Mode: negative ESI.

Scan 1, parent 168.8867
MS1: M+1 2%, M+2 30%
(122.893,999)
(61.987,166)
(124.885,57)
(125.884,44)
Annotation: Likely inorganic or metal-containing ion. Confidence 0.80. RT 6.8 min. CE 30.

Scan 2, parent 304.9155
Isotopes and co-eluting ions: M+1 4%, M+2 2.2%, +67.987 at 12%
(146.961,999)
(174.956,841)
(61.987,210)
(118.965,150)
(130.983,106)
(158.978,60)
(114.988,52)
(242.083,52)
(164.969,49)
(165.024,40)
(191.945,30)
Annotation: Likely inorganic or metal-containing ion. Confidence 0.80. RT 6.8 min. CE 30.

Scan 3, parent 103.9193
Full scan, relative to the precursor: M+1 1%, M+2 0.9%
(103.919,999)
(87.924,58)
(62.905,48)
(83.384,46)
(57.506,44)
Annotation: Likely inorganic or metal-containing ion. This scan alone may not settle the call. Confidence 0.78. RT 6.8 min. CE 30.

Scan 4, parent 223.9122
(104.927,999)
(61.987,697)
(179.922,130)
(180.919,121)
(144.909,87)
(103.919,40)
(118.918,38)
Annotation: Likely inorganic or metal-containing ion. Confidence 0.80. RT 6.8 min. CE 30.

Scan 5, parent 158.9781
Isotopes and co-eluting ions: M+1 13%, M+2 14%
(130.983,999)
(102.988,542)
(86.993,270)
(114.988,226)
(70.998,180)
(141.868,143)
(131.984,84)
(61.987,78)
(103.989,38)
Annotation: Losses from the precursor: CO to 130.983, CO2 to 114.988. RT 6.8 min. CE 30.

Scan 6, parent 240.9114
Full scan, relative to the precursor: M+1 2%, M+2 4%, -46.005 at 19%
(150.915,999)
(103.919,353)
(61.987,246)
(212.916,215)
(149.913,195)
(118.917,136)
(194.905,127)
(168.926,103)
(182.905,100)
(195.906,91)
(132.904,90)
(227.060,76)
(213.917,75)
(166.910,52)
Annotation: Likely inorganic or metal-containing ion. Confidence 0.80. RT 6.8 min. CE 30.

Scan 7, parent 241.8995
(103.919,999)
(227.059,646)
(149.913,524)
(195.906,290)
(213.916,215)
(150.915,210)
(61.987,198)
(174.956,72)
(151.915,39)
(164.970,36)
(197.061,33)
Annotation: Likely inorganic or metal-containing ion. Confidence 0.80. The spectrum may be mixed. RT 6.8 min. CE 30.

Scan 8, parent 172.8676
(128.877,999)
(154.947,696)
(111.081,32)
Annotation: Likely inorganic or metal-containing ion. Confidence 0.80. The spectrum may be mixed. RT 6.8 min. CE 30.

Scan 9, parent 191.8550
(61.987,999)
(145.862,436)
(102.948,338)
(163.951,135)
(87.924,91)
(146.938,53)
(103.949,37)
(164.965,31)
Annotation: Likely inorganic or metal-containing ion. Confidence 0.80. The spectrum may be mixed. RT 6.9 min. CE 30.

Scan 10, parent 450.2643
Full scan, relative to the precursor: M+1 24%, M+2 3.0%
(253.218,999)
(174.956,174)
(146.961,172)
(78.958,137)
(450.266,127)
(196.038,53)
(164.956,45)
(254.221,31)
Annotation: Ion formula C21H41NO7P-; adduct and structure open. This scan alone may not settle the call. RT 6.9 min. CE 30.

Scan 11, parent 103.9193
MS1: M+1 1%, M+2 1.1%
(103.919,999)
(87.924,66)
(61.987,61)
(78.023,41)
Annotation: Likely inorganic or metal-containing ion. Confidence 0.80. RT 6.9 min. CE 30.

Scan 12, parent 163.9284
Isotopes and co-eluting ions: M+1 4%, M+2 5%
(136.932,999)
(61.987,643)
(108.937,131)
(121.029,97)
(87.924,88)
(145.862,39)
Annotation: Likely inorganic or metal-containing ion. Confidence 0.80. RT 6.9 min. CE 30.

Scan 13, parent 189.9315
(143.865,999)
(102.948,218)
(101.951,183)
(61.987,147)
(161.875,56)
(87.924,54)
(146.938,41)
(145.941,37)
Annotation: Likely inorganic or metal-containing ion. Confidence 0.80. The spectrum may be mixed. RT 6.9 min. CE 30.

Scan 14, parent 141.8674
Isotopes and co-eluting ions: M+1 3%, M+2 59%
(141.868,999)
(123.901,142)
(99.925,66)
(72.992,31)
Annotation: Likely inorganic or metal-containing ion. This scan alone may not settle the call. Confidence 0.78. RT 7.0 min. CE 30.

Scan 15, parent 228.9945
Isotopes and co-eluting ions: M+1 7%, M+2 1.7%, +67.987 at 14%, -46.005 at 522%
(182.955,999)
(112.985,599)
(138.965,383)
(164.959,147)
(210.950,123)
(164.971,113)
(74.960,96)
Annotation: Ion formula probably C4H3F6O4-. Much of the strong signal is not assigned to this ion. RT 7.0 min. CE 30.

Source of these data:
Organism or sample type: Homo sapiens
Mass spectrometer: Thermo Q Exactive Orbitrap
Time: 24 h
Strain: T24 bladder cancer cell line
Method: negative mode, reversed phase
Material: cultured cells
Treatment: normoxia (control)
Run details: chromatography: Reversed phase; Acquity UPLC HSS T3 (150 x 2.1mm,1.8um)
Title: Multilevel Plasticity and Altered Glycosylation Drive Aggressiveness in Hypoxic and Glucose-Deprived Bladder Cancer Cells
